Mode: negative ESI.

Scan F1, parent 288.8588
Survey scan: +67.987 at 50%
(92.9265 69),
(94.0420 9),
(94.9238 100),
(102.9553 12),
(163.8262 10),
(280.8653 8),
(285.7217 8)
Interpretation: Reads as inorganic or metal-containing ion. Observed at 19.2 min. CE 25.

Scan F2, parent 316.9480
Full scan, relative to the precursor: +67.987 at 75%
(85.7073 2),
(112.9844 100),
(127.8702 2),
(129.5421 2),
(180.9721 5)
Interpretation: Probably not a sample metabolite as such: salt cluster ion, C5HO6F6Na2-. This scan alone may not settle the call. Observed at 19.5 min. CE 25.

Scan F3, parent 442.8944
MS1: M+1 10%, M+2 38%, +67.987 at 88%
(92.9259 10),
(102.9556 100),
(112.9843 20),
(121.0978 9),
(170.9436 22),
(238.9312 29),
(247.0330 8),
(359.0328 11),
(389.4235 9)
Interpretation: Reads as inorganic or metal-containing ion. Observed at 19.2 min. CE 25.

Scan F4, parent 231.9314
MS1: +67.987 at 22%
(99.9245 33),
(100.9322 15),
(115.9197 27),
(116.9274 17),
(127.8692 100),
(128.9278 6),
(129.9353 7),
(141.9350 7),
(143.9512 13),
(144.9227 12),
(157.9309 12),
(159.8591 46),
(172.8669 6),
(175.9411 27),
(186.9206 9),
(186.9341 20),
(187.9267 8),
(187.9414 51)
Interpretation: Reads as inorganic or metal-containing ion. Observed at 19.2 min. CE 25.

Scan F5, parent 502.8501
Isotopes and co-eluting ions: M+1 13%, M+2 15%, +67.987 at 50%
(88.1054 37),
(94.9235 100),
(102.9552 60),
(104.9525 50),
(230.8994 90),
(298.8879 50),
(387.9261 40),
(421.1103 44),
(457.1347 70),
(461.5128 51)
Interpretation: Reads as inorganic or metal-containing ion. Observed at 19.5 min. CE 25.

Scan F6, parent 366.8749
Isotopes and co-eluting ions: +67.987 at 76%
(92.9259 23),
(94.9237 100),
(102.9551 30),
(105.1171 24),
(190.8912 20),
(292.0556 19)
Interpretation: Reads as inorganic or metal-containing ion. Observed at 19.1 min. CE 25.

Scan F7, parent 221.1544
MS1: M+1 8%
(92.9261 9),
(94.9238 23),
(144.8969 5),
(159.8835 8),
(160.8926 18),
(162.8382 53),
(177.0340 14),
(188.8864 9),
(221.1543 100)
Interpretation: Composition C14H21O2-; not identified further. Possibly formed in the source. Observed at 19.0 min. CE 25.

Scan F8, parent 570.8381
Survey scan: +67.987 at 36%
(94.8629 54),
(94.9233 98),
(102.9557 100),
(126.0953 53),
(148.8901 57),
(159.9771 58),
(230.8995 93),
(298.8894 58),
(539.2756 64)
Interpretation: Reads as inorganic or metal-containing ion. Observed at 19.3 min. CE 25.

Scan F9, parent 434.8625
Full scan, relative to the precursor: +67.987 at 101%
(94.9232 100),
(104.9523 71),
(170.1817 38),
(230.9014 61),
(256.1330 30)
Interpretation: Reads as inorganic or metal-containing ion. Observed at 19.5 min. CE 25.

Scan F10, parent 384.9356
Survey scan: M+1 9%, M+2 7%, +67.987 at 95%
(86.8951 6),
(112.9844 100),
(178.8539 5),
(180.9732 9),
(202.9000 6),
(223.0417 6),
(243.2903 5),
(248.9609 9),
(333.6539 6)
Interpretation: Probably not a sample metabolite as such: salt cluster ion, C6O6F9Na2-. Observed at 19.1 min. CE 25.

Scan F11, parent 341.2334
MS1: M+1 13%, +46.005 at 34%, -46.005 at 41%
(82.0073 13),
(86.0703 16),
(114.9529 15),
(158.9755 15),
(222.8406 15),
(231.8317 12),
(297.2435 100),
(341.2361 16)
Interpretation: Ion formula probably C19H33O5-. Observed at 19.3 min. CE 25.
Peak assignments: 297.2435 C18H33O3- (loss of CO2); 341.2361 C19H33O5- precursor

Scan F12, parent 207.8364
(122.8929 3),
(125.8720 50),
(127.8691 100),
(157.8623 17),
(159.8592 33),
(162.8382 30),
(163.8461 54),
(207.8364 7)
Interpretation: Reads as inorganic or metal-containing ion. Observed at 19.2 min. CE 25.

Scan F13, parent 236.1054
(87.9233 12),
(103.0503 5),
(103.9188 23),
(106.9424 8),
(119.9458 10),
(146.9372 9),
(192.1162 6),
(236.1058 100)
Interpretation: Reads as inorganic or metal-containing ion. The spectrum may be mixed. Observed at 19.5 min. CE 25.

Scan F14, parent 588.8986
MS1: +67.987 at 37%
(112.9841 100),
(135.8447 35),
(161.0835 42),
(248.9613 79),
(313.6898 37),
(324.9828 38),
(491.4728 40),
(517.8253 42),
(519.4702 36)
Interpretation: Reads as inorganic or metal-containing ion. Observed at 19.4 min. CE 25.

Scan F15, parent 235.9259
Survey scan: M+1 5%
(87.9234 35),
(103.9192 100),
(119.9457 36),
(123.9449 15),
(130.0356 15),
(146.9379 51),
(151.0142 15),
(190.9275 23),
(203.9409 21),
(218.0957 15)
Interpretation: Reads as inorganic or metal-containing ion. Observed at 19.5 min. CE 25.

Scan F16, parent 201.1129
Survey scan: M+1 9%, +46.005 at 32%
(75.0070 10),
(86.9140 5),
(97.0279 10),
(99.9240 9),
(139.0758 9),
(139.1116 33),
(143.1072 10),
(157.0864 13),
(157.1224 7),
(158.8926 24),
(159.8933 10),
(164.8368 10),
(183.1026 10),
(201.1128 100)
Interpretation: Ion formula probably C10H17O4-. This spectrum alone may not be enough to confirm it. Observed at 19.0 min. CE 25.

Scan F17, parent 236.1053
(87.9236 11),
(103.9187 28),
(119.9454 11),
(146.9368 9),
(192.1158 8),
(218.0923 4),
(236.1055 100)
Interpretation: Reads as inorganic or metal-containing ion. The spectrum may be mixed. Observed at 19.1 min. CE 25.

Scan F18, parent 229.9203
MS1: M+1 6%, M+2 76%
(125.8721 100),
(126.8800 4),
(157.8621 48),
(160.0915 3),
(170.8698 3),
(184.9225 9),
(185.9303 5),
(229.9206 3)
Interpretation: Reads as inorganic or metal-containing ion. Observed at 19.4 min. CE 25.

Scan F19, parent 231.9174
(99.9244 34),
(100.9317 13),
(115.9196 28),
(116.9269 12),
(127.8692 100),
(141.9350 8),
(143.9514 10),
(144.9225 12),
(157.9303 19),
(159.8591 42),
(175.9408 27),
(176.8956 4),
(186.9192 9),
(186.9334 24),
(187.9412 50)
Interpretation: Reads as inorganic or metal-containing ion. The spectrum may be mixed. Observed at 19.5 min. CE 25.

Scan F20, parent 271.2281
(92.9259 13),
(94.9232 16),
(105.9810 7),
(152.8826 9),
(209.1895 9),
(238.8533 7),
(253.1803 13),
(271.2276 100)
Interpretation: Reads as inorganic or metal-containing ion. Observed at 19.4 min. CE 25.

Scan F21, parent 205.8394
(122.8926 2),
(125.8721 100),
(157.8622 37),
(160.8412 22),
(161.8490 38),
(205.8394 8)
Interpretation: Reads as inorganic or metal-containing ion. Observed at 19.4 min. CE 25.

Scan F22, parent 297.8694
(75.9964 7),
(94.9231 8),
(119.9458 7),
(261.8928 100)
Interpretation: Reads as inorganic or metal-containing ion. Observed at 19.1 min. CE 25.

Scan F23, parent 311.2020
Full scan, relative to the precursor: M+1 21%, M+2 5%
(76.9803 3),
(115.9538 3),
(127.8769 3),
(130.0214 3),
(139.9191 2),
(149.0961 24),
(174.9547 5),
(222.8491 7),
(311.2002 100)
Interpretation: C21H27O2-; most likely C21H28O2 as [M-H]-. No structure assigned. Observed at 19.4 min. CE 25.

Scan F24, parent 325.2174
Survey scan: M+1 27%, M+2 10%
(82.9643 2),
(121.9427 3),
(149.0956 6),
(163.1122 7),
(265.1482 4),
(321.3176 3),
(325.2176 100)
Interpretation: Ion formula probably C22H29O2-. Observed at 19.2 min. CE 25.

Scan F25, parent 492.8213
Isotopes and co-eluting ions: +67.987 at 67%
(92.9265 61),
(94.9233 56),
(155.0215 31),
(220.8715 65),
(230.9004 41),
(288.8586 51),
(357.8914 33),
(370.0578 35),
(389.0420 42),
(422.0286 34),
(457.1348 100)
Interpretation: Reads as inorganic or metal-containing ion. Observed at 19.3 min. CE 25.

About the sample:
Source: Homo sapiens
Acquired on: Thermo Q Exactive Orbitrap
Sample: a blank or control run
Material: renal cancer cells
Extract: methanol-chloroform lipid extraction
Strain: RCC4
Method: negative ion mode
Genotype: control shRNA (shNC)
Medium: DMEM with 10% fetal bovine serum
Title: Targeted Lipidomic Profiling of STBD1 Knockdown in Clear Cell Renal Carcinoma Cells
